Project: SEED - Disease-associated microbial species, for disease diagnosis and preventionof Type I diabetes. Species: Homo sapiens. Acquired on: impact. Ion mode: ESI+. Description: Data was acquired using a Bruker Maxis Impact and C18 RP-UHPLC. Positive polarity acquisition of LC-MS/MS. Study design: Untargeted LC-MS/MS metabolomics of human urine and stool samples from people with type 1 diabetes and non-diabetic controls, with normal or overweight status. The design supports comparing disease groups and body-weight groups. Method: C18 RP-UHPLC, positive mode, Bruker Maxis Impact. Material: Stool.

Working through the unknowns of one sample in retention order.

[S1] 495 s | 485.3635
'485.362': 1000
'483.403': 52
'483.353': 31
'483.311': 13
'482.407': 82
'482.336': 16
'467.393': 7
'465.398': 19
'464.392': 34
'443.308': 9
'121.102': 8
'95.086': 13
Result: Composition C29H50NaO4+; not identified further. This ion alone may not settle the call.

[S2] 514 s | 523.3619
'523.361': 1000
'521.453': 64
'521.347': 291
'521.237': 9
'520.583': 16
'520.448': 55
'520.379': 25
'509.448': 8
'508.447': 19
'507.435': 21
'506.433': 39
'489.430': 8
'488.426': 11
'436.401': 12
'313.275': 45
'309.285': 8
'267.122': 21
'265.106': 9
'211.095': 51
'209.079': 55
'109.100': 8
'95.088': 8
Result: Ion formula probably C28H52NaO7+. A better scan would help confirm this.

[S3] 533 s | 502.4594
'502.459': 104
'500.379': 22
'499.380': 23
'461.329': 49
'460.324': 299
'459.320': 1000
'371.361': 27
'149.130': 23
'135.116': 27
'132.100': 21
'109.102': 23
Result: Ion formula probably C33H60NO2+. A better scan would help confirm this. Some main peaks are unassigned, so the spectrum may be mixed.

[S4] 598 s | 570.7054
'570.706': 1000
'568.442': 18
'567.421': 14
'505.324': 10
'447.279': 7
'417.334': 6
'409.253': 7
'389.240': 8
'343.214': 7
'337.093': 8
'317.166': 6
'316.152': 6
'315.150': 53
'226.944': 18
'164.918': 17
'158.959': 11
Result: Reads as inorganic or metal-containing ion. A better scan would help confirm this.

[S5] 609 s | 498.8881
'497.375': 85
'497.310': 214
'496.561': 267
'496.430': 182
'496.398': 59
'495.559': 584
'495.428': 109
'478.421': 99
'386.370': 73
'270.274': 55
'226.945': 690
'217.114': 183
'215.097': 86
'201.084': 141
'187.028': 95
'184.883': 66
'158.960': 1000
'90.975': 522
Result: Reads as inorganic or metal-containing ion.

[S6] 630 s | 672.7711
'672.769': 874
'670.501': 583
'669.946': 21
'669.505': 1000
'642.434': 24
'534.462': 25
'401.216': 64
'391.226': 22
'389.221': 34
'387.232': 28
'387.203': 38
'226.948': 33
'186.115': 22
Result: Reads as inorganic or metal-containing ion. A better scan would help confirm this.

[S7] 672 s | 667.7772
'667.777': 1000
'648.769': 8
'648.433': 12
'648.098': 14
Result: Reads as inorganic or metal-containing ion. A better scan would help confirm this.

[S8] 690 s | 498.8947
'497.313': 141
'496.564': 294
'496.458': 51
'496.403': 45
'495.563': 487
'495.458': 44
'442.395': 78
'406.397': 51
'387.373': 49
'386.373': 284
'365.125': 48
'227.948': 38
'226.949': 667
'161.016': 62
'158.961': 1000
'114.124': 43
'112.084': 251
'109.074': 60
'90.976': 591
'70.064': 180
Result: Reads as inorganic or metal-containing ion.

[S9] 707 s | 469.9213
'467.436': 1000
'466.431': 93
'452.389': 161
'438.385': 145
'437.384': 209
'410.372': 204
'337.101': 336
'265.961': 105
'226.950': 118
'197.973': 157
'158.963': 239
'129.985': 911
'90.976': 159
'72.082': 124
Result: Reads as inorganic or metal-containing ion.

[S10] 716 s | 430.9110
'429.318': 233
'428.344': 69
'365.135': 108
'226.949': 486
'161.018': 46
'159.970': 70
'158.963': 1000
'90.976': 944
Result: Reads as inorganic or metal-containing ion.

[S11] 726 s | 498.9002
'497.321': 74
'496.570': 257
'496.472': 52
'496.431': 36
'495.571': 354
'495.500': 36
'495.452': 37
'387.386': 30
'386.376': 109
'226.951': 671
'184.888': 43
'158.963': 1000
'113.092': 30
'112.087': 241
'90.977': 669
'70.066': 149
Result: Reads as inorganic or metal-containing ion.

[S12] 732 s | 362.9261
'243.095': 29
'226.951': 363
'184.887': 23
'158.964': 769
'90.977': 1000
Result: Probably not a sample metabolite as such: salt cluster ion, C2H9O10SNa6+.

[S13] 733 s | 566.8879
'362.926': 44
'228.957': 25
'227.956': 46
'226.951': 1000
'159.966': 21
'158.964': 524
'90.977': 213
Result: Reads as inorganic or metal-containing ion.

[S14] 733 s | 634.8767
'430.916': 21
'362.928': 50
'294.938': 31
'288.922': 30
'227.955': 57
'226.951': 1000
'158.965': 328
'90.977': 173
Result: Reads as inorganic or metal-containing ion.

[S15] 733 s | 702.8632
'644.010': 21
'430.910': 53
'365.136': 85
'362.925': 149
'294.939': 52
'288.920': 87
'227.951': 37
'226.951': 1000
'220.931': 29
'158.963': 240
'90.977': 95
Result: Probably not a sample metabolite as such: salt cluster ion, C7H14O21P2Na9+.

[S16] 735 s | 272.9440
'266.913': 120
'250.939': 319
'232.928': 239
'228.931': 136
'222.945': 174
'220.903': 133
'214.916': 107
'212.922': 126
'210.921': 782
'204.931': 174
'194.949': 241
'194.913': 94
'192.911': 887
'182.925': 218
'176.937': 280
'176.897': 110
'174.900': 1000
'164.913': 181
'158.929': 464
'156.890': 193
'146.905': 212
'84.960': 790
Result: Reads as inorganic or metal-containing ion.

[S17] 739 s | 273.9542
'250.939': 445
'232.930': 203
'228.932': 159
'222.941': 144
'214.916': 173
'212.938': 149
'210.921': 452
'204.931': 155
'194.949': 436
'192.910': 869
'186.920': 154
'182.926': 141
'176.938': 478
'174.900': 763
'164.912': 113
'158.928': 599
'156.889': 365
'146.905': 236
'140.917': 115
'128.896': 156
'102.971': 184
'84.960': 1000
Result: Reads as inorganic or metal-containing ion.

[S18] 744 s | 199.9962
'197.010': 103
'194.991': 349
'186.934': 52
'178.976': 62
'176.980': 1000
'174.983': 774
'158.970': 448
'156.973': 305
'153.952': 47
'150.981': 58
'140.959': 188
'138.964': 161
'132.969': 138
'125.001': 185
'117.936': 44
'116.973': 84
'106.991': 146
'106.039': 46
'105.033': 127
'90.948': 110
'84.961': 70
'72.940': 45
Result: Reads as inorganic or metal-containing ion.

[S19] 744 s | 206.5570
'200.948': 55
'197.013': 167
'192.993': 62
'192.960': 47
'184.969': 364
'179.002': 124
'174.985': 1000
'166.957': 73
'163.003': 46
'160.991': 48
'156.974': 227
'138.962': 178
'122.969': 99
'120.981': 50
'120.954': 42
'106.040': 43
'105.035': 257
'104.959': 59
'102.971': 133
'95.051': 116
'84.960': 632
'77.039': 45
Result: Reads as inorganic or metal-containing ion.

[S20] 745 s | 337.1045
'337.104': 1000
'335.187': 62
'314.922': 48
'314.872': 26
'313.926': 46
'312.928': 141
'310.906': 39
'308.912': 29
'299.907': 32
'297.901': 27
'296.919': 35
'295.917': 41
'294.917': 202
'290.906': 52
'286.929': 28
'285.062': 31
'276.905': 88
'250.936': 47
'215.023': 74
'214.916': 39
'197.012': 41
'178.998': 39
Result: Ion formula probably C18H18NaO5+. This ion alone may not settle the call.

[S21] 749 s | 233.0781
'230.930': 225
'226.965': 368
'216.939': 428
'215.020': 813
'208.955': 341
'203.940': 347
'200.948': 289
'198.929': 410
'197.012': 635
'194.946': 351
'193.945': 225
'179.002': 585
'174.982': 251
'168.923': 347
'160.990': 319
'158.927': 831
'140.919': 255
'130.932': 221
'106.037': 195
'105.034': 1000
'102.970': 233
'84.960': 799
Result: Reads as inorganic or metal-containing ion. A better scan would help confirm this.

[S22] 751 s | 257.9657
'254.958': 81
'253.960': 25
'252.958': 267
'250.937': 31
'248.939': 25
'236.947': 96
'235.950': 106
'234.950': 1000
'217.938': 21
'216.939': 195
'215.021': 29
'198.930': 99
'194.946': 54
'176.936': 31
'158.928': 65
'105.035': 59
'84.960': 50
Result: Reads as inorganic or metal-containing ion.
